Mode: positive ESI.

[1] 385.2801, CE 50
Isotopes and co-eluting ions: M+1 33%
58.065; 63 [C3H8N+]
70.065; 91 [C4H8N+]
72.081; 23 [C4H10N+]
84.081; 100 [C5H10N+]
86.097; 12 [C5H12N+]
110.096; 75 [C7H12N+]
127.087; 18 [C6H11N2O+]
127.123; 31 [C7H15N2+]
155.118; 68 [C8H15N2O+]
226.191; 13 [C12H24N3O+]
Ion formula probably C19H37N4O4+. Retention time: 162 s.

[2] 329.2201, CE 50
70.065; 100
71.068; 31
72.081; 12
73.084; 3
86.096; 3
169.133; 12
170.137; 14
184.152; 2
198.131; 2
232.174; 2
Fragments with one fitting formula: 169.133 C9H17N2O+, 72.081 C4H10N+, 70.065 C4H8N+. Commonly read as 70.065 (proline immonium), though other structures fit. The spectrum may be mixed. Retention time: 163 s.

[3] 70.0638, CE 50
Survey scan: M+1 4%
41.039; 1 [C3H5+ loss of CH3N]
43.054; 1 [C3H7+ loss of HCN]
68.050; 1
70.065; 100 [C4H8N+ precursor]
Ion formula probably C4H8N+. Retention time: 164 s.

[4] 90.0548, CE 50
44.049; 100 [C2H6N+ loss of CH2O2]
69.136; 4
Likely formula C3H7NO2 ([M+H]+, ion C3H8NO2+). Class: Carboxylic acids and derivatives. This scan alone may not settle the call. Retention time: 164 s.
Candidates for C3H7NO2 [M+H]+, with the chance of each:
- Alanine, CC(N)C(=O)O: 0.46
- Sarcosine, CNCC(=O)O: 0.12
- other: 0.42

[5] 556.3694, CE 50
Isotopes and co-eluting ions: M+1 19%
70.065; 90 [C4H8N+]
72.081; 58 [C4H10N+]
86.097; 100 [C5H12N+]
161.202; 38
429.761; 27
503.877; 31
503.979; 34
Ion formula probably C27H50N5O7+. This scan alone may not settle the call. Retention time: 165 s.

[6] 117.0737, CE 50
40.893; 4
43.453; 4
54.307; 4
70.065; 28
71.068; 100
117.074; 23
Composition C5H10NO2+; not identified further. The selected precursor is its M+1 isotope peak. Retention time: 165 s.

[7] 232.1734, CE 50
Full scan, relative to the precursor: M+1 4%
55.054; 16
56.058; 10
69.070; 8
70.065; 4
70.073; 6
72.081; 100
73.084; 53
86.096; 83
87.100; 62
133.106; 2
Tentatively ValylIsoleucine, CCC(C)C(NC(=O)C(N)C(C)C)C(=O)O or a related isomer (C11H22N2O3, [M+H]+). Class: Carboxylic acids and derivatives. The selected precursor is its M+1 isotope peak. Retention time: 165 s.

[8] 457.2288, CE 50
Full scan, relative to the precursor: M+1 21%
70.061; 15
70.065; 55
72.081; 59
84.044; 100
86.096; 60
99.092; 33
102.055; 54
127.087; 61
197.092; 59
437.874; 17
Ranked ion formulas (unconfirmed): C20H33N4O8+ (84% of fragment height). The first would be C20H32N4O8 as [M+H]+. If C20H33N4O8+: assigned ions: 197.092 C9H13N2O3+, 127.087 C6H11N2O+, 102.055 C4H8NO2+, 99.092 C5H11N2+, 86.096 C5H12N+, 84.044 C4H6NO+, 72.081 C4H10N+, 70.065 C4H8N+. Retention time: 165 s.

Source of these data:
Source: Escherichia coli
Mass spectrometer: Thermo Orbitrap Exploris 240
Dose: 4x MIC
Time: 4 h
Material: culture supernatant
Strain: clinical isolate
Project: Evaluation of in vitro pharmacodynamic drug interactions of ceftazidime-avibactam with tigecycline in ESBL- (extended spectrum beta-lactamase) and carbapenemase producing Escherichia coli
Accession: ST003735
